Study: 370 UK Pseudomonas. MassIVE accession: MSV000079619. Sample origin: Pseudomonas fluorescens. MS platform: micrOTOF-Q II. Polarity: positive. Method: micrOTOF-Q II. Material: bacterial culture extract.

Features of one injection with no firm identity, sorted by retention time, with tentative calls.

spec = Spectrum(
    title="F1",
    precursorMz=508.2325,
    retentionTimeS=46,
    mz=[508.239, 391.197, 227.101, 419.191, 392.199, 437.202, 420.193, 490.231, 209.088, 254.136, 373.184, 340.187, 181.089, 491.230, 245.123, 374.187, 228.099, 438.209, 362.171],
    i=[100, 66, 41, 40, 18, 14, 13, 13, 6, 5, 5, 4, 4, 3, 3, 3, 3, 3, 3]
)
Ranked ion formulas (unconfirmed): C29H34NO7+, score 0.10.

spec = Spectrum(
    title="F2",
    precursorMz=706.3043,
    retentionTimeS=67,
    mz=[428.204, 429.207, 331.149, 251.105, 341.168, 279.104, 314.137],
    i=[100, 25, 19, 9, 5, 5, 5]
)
Ranked ion formulas (unconfirmed): C42H44NO9+, score 0.10.

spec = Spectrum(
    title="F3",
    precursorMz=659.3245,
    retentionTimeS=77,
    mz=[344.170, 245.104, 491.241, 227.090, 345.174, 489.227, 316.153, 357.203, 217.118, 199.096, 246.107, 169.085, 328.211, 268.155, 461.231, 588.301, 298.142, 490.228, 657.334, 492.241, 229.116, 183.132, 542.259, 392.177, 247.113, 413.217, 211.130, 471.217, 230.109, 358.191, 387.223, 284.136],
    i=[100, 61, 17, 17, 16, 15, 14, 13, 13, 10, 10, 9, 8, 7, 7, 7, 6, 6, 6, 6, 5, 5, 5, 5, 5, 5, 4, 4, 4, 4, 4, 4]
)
Ranked ion formulas (unconfirmed): C40H43N4O5+, score 0.11.

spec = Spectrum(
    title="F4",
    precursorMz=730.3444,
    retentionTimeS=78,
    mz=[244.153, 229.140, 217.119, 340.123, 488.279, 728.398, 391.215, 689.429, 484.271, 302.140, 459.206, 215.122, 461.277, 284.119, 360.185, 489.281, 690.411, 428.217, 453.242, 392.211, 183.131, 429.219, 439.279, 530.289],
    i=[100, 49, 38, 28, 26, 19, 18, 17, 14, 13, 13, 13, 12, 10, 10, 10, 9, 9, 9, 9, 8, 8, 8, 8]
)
Not annotated.

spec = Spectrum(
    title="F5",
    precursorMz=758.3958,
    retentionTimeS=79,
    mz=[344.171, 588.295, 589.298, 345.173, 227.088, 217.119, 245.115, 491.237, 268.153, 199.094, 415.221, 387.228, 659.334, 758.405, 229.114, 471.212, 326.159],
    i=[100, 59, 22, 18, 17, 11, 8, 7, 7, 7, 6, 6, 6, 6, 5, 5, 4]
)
Ranked ion formulas (unconfirmed): C35H61NNaO15+, score 0.09.

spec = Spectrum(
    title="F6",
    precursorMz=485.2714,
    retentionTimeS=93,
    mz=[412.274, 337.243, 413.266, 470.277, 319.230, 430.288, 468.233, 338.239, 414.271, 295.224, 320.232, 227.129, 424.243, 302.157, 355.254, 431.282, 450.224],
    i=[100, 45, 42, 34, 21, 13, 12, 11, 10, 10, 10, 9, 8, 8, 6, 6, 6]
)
Ranked ion formulas (unconfirmed): C28H38KN4O+, score 0.69. The first would be C28H38N4O as [M+K]+. Under C28H38KN4O+: fragments: 431.282 C27H35N4O+, 430.288 C28H36N3O+, 412.274 C28H34N3+, 302.157 C21H20NO+.

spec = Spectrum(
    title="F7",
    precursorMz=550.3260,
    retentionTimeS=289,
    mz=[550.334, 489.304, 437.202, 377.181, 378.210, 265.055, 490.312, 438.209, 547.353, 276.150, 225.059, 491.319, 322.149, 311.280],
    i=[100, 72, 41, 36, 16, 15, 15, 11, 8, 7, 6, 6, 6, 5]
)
Ranked ion formulas (unconfirmed): C26H48NO11+, score 0.10.

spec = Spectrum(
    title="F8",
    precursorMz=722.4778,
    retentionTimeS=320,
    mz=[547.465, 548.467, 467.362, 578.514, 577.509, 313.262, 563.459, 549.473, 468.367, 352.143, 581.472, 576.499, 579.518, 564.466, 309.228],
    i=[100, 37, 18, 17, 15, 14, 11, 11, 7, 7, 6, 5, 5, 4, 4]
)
Ranked ion formulas (unconfirmed): C40H69NO8P+, score 0.21.

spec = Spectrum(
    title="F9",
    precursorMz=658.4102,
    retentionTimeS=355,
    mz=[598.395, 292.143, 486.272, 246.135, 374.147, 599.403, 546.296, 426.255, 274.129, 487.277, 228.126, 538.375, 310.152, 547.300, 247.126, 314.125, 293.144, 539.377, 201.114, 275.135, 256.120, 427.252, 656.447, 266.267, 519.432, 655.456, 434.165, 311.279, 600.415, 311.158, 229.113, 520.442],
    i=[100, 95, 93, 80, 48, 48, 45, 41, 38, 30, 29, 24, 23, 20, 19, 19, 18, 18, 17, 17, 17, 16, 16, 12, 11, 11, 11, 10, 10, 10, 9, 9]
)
Ranked ion formulas (unconfirmed): C34H61NO9P+, score 0.09.

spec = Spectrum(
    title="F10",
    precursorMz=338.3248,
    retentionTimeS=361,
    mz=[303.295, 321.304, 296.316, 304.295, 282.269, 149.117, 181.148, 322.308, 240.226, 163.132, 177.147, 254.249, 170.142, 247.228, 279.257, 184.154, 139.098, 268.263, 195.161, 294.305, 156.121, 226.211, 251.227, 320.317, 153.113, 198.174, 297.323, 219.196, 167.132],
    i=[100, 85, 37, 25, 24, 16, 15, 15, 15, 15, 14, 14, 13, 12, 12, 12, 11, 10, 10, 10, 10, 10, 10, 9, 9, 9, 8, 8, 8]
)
Precursor loses C2H2O to 296.316.

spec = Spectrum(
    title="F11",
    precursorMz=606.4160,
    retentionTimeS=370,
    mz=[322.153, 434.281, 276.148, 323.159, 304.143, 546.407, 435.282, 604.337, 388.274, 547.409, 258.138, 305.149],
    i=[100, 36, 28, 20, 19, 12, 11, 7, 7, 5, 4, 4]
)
Ranked ion formulas (unconfirmed): C31H61NO8P+, score 0.20.

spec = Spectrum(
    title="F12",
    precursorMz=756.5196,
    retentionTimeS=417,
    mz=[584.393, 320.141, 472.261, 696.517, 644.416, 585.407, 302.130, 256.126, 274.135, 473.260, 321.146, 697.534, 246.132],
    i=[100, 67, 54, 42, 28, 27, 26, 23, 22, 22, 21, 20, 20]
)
Ranked ion formulas (unconfirmed): C48H70NO6+, score 0.08.

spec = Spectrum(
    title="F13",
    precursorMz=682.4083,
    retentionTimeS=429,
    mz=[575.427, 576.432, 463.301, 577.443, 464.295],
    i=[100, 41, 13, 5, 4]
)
Ranked ion formulas (unconfirmed): C36H61NO9P+, score 0.16.
